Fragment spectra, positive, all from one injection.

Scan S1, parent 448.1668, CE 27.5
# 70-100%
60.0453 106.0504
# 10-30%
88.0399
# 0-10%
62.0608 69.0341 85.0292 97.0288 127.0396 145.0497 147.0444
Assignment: Fragments with one fitting formula: 127.0396 C6H7O3+, 106.0504 C3H8NO3+, 88.0399 C3H6NO2+.

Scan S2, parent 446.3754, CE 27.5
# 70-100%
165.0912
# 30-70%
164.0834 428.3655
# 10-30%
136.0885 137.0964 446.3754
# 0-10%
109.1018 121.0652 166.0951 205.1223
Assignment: Losses from the precursor: H2O to 428.3655. Fragments with one fitting formula: 165.0912 C10H13O2+, 137.0964 C9H13O+, 121.0652 C8H9O+.

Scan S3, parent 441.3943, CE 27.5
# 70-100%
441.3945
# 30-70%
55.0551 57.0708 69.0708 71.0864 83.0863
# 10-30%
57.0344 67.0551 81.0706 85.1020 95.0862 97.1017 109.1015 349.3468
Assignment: A weak lead: MG 24:1, C27H52O4, [M+H]+.
Peak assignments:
- m/z 55.0551 C4H7+
- m/z 57.0344 C3H5O+
- m/z 57.0708 C4H9+
- m/z 67.0551 C5H7+
- m/z 69.0708 C5H9+
- m/z 71.0864 C5H11+
- m/z 81.0706 C6H9+
- m/z 83.0863 C6H11+
- m/z 85.1020 C6H13+
- m/z 95.0862 C7H11+
- m/z 97.1017 C7H13+
- m/z 109.1015 C8H13+
- m/z 349.3468 C24H45O+ (loss of C3H8O3)
- m/z 441.3945 C27H53O4+ (precursor)

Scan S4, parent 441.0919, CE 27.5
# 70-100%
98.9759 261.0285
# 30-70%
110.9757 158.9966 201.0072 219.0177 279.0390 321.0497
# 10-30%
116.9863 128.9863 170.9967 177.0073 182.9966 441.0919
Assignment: Likely metal adduct ion.

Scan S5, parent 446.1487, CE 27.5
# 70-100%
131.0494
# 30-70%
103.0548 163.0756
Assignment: Tentative formulas, best first: C19H28NO9S+ 0.77. Under C19H28NO9S+: peaks explained: 163.0756 C10H11O2+, 131.0494 C9H7O+, 103.0548 C8H7+.

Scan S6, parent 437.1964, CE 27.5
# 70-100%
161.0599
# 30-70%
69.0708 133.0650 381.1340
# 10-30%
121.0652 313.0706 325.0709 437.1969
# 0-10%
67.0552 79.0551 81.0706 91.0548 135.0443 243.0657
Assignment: Tentative composition C26H29O6+.
Peak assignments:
- m/z 67.0552 C5H7+
- m/z 69.0708 C5H9+
- m/z 79.0551 C6H7+
- m/z 81.0706 C6H9+
- m/z 91.0548 C7H7+
- m/z 121.0652 C8H9O+
- m/z 133.0650 C9H9O+
- m/z 135.0443 C8H7O2+
- m/z 161.0599 C10H9O2+
- m/z 243.0657 C14H11O4+
- m/z 313.0706 C17H13O6+
- m/z 325.0709 C18H13O6+
- m/z 381.1340 C22H21O6+ (loss of C4H8)
- m/z 437.1969 C26H29O6+ (precursor)

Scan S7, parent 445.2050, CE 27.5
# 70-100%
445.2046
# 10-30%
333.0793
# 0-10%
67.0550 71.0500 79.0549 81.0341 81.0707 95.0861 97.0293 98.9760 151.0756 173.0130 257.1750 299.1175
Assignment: Fragments with one fitting formula: 151.0756 C9H11O2+, 95.0861 C7H11+.

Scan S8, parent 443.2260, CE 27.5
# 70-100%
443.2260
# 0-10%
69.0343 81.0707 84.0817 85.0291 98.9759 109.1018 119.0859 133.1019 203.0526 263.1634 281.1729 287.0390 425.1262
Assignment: Losses from the precursor: C6H10O5 to 281.1729, C6H12O6 to 263.1634. Fragments with one fitting formula: 133.1019 C10H13+, 119.0859 C9H11+, 109.1018 C8H13+.

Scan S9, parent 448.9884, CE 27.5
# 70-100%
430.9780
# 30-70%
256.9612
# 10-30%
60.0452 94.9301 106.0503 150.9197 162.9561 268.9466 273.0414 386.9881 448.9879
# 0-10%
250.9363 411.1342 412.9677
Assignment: Likely inorganic or metal-containing ion.

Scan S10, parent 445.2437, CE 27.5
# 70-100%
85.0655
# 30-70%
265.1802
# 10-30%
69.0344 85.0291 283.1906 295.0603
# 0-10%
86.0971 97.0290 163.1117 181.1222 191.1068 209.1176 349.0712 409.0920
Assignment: Tentative composition C22H37O9+.
Peak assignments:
- m/z 69.0344 C4H5O+
- m/z 85.0291 C4H5O2+
- m/z 85.0655 C5H9O+
- m/z 97.0290 C5H5O2+
- m/z 163.1117 C11H15O+
- m/z 181.1222 C11H17O2+
- m/z 191.1068 C12H15O2+
- m/z 209.1176 C12H17O3+
- m/z 265.1802 C16H25O3+
- m/z 283.1906 C16H27O4+

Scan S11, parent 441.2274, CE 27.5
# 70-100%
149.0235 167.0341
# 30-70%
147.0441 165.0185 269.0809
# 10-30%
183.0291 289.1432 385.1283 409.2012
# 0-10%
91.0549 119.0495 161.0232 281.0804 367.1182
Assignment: Tentative composition C26H33O6+.
Possible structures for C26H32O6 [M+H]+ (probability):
- COC(C)(C)C(O)CCC(C)=CCc1c(O)ccc(C(=O)C=Cc2ccc(O)cc2)c1O, p=0.20
- something else, p=0.80
Peak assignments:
- m/z 91.0549 C7H7+
- m/z 119.0495 C8H7O+
- m/z 147.0441 C9H7O2+
- m/z 149.0235 C8H5O3+
- m/z 161.0232 C9H5O3+
- m/z 165.0185 C8H5O4+
- m/z 167.0341 C8H7O4+
- m/z 183.0291 C8H7O5+
- m/z 269.0809 C16H13O4+
- m/z 281.0804 C17H13O4+
- m/z 289.1432 C17H21O4+
- m/z 409.2012 C25H29O5+ (loss of CH4O)

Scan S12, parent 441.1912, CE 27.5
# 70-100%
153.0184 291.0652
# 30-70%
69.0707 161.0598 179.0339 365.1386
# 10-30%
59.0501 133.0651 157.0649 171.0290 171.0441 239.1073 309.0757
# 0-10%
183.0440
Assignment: Tentative composition C25H29O7+. Likely class: Flavonoids.
Possible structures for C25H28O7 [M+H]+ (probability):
- CC(C)=CCc1cc(C2CC(=O)c3c(O)cc(O)cc3O2)cc2c1OC(C)(C)C(O)C2O, p=0.06
- Abyssinoflavanone V, CC(C)=CCc1c(C2CC(=O)c3c(O)cc(O)cc3O2)cc2c(c1O)OC(C)(C)C(O)C2, p=0.06
- CC(C)=CCc1cc(C2CC(=O)c3c(O)cc(O)cc3O2)cc2c1OC(C(C)(C)O)C2O, p=0.04
- CC(C)=CCc1cc(C2CC(=O)c3c(O)cc(O)cc3O2)c2c(c1O)OC(C)(C)C(O)C2, p=0.04
- CC(C)=CCc1c(C2CC(=O)c3c(O)cc(O)cc3O2)cc(O)c2c1CC(O)C(C)(C)O2, p=0.03
- something else, p=0.77
Peak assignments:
- m/z 59.0501 C3H7O+
- m/z 69.0707 C5H9+
- m/z 133.0651 C9H9O+
- m/z 153.0184 C7H5O4+
- m/z 157.0649 C11H9O+
- m/z 161.0598 C10H9O2+
- m/z 171.0290 C7H7O5+
- m/z 171.0441 C11H7O2+
- m/z 179.0339 C9H7O4+
- m/z 183.0440 C12H7O2+
- m/z 239.1073 C16H15O2+
- m/z 309.0757 C18H13O5+
- m/z 365.1386 C22H21O5+ (loss of C3H8O2)

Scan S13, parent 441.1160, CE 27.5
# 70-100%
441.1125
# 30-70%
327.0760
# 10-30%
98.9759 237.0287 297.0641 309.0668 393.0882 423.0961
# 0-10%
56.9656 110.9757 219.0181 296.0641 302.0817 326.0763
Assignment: No annotation.

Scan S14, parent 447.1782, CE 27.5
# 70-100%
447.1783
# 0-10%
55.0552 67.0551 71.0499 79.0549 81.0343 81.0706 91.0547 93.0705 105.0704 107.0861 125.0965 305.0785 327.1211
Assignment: Fragments with one fitting formula: 125.0965 C8H13O+, 107.0861 C8H11+, 105.0704 C8H9+, 93.0705 C7H9+, 91.0547 C7H7+. Commonly read as 91.0547 (benzyl or tropylium), though other structures fit.

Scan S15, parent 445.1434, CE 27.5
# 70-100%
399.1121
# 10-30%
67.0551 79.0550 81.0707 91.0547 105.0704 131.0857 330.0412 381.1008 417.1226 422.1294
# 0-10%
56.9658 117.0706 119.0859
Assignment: Fragments with one fitting formula: 131.0857 C10H11+, 119.0859 C9H11+, 105.0704 C8H9+, 91.0547 C7H7+. Commonly read as 91.0547 (benzyl or tropylium), though other structures fit.

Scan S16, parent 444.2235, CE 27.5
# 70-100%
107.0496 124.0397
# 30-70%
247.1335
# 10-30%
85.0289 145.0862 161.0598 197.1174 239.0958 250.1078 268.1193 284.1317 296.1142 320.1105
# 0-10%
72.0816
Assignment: Tentative formulas, best first: C21H34NO9+ 0.67. Under C21H34NO9+: fragment formulas: 296.1142 C14H18NO6+, 268.1193 C13H18NO5+, 250.1078 C13H16NO4+, 247.1335 C15H19O3+, 197.1174 C11H17O3+, 161.0598 C10H9O2+, 145.0862 C7H13O3+, 107.0496 C7H7O+, 85.0289 C4H5O2+.

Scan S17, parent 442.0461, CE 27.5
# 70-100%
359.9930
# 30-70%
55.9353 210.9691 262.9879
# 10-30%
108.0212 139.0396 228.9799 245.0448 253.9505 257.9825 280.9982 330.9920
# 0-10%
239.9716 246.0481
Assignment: Fragments with one fitting formula: 139.0396 C7H7O3+.

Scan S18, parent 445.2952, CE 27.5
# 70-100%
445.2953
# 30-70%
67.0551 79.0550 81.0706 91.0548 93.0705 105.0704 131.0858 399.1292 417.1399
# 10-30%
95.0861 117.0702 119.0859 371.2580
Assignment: Composition C27H41O5+; not identified further.
Peak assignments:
- m/z 67.0551 C5H7+
- m/z 79.0550 C6H7+
- m/z 81.0706 C6H9+
- m/z 91.0548 C7H7+
- m/z 93.0705 C7H9+
- m/z 95.0861 C7H11+
- m/z 105.0704 C8H9+
- m/z 117.0702 C9H9+
- m/z 119.0859 C9H11+
- m/z 131.0858 C10H11+
- m/z 371.2580 C24H35O3+ (loss of C3H6O2)
- m/z 445.2953 C27H41O5+ (precursor)

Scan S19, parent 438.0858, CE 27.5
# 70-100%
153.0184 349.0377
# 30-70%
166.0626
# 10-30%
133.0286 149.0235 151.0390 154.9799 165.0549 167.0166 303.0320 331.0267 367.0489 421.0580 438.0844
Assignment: Tentative composition C19H20NO9S+.
Peak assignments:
- m/z 133.0286 C8H5O2+
- m/z 149.0235 C8H5O3+
- m/z 151.0390 C8H7O3+
- m/z 153.0184 C7H5O4+
- m/z 165.0549 C9H9O3+
- m/z 166.0626 C9H10O3+•
- m/z 167.0166 C8H7O2S+
- m/z 303.0320 C15H11O5S+
- m/z 331.0267 C16H11O6S+
- m/z 349.0377 C16H13O7S+ (loss of C3H7NO2)
- m/z 367.0489 C16H15O8S+ (loss of C3H5NO)
- m/z 438.0844 C19H20NO9S+ (precursor)

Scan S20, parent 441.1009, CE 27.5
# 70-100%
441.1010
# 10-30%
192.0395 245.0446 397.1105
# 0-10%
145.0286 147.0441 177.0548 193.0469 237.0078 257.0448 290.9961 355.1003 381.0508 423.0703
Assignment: Tentative composition C17H22NaO12+.
Peak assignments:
- m/z 145.0286 C9H5O2+
- m/z 147.0441 C9H7O2+
- m/z 177.0548 C10H9O3+
- m/z 192.0395 C8H9NaO4+•
- m/z 193.0469 C8H10NaO4+
- m/z 257.0448 C14H9O5+
- m/z 290.9961 C7H8NaO11+
- m/z 355.1003 C14H20NaO9+ (loss of C3H2O3)
- m/z 397.1105 C16H22NaO10+ (loss of CO2)
- m/z 441.1010 C17H22NaO12+ (precursor)

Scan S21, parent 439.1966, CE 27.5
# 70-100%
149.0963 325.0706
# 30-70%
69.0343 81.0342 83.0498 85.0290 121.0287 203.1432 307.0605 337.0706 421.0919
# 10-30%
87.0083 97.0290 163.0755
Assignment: Tentative composition C22H31O9+.
Peak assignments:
- m/z 69.0343 C4H5O+
- m/z 81.0342 C5H5O+
- m/z 83.0498 C5H7O+
- m/z 85.0290 C4H5O2+
- m/z 87.0083 C3H3O3+
- m/z 97.0290 C5H5O2+
- m/z 121.0287 C7H5O2+
- m/z 149.0963 C10H13O+
- m/z 163.0755 C10H11O2+
- m/z 203.1432 C14H19O+

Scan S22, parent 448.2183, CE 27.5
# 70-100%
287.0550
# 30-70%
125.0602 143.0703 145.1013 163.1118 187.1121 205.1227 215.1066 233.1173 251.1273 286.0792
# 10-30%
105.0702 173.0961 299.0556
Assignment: Ion C20H34NO10+, likely [M+NH4]+ of C20H30O10; structure open.
Possible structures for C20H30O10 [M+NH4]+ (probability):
- CC(C=CC(=O)O)=CC=CCC(OC1OC(CO)C(O)C(O)C1O)C(C)CC(=O)O, p=0.44
- something else, p=0.56
Peak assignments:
- m/z 105.0702 C8H9+
- m/z 125.0602 C7H9O2+
- m/z 143.0703 C7H11O3+
- m/z 145.1013 C11H13+
- m/z 163.1118 C11H15O+
- m/z 173.0961 C12H13O+
- m/z 187.1121 C13H15O+
- m/z 205.1227 C13H17O2+
- m/z 215.1066 C14H15O2+
- m/z 233.1173 C14H17O3+
- m/z 251.1273 C14H19O4+

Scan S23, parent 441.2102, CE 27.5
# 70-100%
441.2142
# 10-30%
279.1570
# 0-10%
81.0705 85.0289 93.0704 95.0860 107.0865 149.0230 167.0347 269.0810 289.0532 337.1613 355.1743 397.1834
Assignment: Losses from the precursor: C6H10O5 to 279.1570. Fragments with one fitting formula: 95.0860 C7H11+, 93.0704 C7H9+, 85.0289 C4H5O2+, 81.0705 C6H9+.

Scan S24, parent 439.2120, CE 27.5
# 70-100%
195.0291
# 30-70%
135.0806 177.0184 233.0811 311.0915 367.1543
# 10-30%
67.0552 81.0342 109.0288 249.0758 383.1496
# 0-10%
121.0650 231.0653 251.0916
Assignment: Ion C26H31O6+, likely [M+H]+ of C26H30O6; structure open. Likely class: Flavonoids.
Peak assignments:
- m/z 67.0552 C5H7+
- m/z 81.0342 C5H5O+
- m/z 109.0288 C6H5O2+
- m/z 121.0650 C8H9O+
- m/z 135.0806 C9H11O+
- m/z 177.0184 C9H5O4+
- m/z 195.0291 C9H7O5+
- m/z 231.0653 C13H11O4+
- m/z 233.0811 C13H13O4+
- m/z 249.0758 C13H13O5+
- m/z 251.0916 C13H15O5+
- m/z 311.0915 C18H15O5+
- m/z 367.1543 C22H23O5+ (loss of C4H8O)
- m/z 383.1496 C22H23O6+ (loss of C4H8)

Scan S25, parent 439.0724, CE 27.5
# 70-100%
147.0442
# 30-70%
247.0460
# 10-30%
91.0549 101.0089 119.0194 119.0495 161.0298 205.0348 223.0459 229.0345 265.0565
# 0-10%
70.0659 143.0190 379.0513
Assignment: Tentative composition C19H20ClN2O6S+.
Peak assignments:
- m/z 70.0659 C4H8N+
- m/z 91.0549 C7H7+
- m/z 119.0495 C8H7O+
- m/z 147.0442 C9H7O2+
- m/z 161.0298 C9H7NS+•
- m/z 223.0459 C14H9NS+•
- m/z 247.0460 C16H9NS+•
- m/z 265.0565 C13H14ClN2S+
- m/z 379.0513 C17H16ClN2O4S+ (loss of C2H4O2)

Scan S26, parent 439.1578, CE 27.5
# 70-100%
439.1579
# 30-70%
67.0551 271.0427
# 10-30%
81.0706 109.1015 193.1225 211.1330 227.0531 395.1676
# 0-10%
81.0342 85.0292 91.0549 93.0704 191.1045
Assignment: Tentative composition C19H28NaO10+.
Peak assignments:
- m/z 67.0551 C5H7+
- m/z 81.0342 C5H5O+
- m/z 81.0706 C6H9+
- m/z 85.0292 C4H5O2+
- m/z 91.0549 C7H7+
- m/z 93.0704 C7H9+
- m/z 109.1015 C8H13+
- m/z 191.1045 C10H16NaO2+
- m/z 193.1225 C12H17O2+
- m/z 211.1330 C12H19O3+
- m/z 227.0531 C8H12NaO6+
- m/z 271.0427 C9H12NaO8+
- m/z 395.1676 C18H28NaO8+ (loss of CO2)
- m/z 439.1579 C19H28NaO10+ (precursor)

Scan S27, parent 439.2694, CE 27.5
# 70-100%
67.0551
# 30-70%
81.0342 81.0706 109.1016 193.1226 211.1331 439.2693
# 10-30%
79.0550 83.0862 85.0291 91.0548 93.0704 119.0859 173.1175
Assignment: Ion C24H39O7+, likely [M+H]+ of C24H38O7; structure open.
Peak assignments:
- m/z 67.0551 C5H7+
- m/z 79.0550 C6H7+
- m/z 81.0342 C5H5O+
- m/z 81.0706 C6H9+
- m/z 83.0862 C6H11+
- m/z 85.0291 C4H5O2+
- m/z 91.0548 C7H7+
- m/z 93.0704 C7H9+
- m/z 109.1016 C8H13+
- m/z 119.0859 C9H11+
- m/z 173.1175 C9H17O3+
- m/z 193.1226 C12H17O2+
- m/z 211.1331 C12H19O3+
- m/z 439.2693 C24H39O7+ (precursor)

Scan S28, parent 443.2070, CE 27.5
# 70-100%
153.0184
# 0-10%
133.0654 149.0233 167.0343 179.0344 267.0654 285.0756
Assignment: Ion C25H31O7+, likely [M+H]+ of C25H30O7; structure open.
Peak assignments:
- m/z 153.0184 C7H5O4+
- m/z 179.0344 C9H7O4+
- m/z 267.0654 C16H11O4+

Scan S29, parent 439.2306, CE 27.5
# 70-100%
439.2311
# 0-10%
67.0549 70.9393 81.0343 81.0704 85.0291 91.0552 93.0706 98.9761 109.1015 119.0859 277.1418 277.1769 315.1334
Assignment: Tentative composition C21H36NaO8+.
Peak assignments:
- m/z 67.0549 C5H7+
- m/z 81.0343 C5H5O+
- m/z 81.0704 C6H9+
- m/z 85.0291 C4H5O2+
- m/z 91.0552 C7H7+
- m/z 93.0706 C7H9+
- m/z 109.1015 C8H13+
- m/z 119.0859 C9H11+
- m/z 277.1418 C14H22NaO4+
- m/z 439.2311 C21H36NaO8+ (precursor)

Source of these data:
Organism listed for the study: Rhynchosia volubilis
Acquired on: Q Exactive
Data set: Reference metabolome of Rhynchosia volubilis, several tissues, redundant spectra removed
